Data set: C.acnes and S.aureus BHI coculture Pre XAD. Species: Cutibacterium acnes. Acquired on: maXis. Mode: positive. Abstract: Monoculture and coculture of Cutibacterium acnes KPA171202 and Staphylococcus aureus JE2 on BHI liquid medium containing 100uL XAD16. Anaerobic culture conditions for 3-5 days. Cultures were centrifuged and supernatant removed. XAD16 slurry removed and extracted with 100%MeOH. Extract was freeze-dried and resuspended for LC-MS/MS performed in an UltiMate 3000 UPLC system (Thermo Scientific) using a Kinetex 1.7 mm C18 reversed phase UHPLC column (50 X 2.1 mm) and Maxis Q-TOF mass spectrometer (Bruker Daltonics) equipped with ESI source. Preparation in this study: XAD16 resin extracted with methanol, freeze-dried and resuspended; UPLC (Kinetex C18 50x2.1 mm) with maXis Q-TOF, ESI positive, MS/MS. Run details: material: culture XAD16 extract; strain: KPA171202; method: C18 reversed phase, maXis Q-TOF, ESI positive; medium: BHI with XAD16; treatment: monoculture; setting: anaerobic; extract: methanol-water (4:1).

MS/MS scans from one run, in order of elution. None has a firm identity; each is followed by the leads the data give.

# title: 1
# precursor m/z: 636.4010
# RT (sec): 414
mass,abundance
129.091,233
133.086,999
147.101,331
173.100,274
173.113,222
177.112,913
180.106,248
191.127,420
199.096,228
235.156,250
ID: By mass alone: 133.086 C6H13O3+, 129.091 C7H13O2+.

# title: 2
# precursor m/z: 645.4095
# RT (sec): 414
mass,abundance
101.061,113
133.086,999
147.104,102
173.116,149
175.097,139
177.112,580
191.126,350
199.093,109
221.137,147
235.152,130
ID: By mass alone: 133.086 C6H13O3+.

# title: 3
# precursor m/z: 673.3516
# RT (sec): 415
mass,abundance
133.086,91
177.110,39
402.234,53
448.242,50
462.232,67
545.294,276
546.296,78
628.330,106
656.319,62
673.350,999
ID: Likely formula C31H50N6O9 ([M+Na]+, ion C31H50N6NaO9+). (p = 0.75).
Assigned peaks: m/z 448.242 C21H35N3NaO6+; m/z 462.232 C20H33N5NaO6+; m/z 628.330 C30H47N5NaO8+ loss of CH3NO; m/z 673.350 C31H50N6NaO9+ precursor

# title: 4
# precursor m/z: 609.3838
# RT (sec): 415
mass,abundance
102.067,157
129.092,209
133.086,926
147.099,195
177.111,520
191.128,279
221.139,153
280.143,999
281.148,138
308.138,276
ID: By mass alone: 133.086 C6H13O3+.

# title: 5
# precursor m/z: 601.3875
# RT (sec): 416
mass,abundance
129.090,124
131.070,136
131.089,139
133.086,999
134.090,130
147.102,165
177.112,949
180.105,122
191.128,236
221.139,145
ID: By mass alone: 133.086 C6H13O3+.

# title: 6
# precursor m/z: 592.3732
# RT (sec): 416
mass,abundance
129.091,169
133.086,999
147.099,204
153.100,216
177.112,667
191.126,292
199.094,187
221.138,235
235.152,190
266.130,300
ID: By mass alone: 133.086 C6H13O3+, 129.091 C7H13O2+.

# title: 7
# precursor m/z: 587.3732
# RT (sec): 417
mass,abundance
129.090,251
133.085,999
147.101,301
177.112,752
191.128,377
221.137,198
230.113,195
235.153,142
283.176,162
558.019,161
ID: By mass alone: 147.101 C7H15O3+, 133.085 C6H13O3+.

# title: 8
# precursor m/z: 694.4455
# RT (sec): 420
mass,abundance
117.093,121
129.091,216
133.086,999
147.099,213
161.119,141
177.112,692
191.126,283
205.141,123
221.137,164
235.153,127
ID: By mass alone: 133.086 C6H13O3+, 129.091 C7H13O2+.
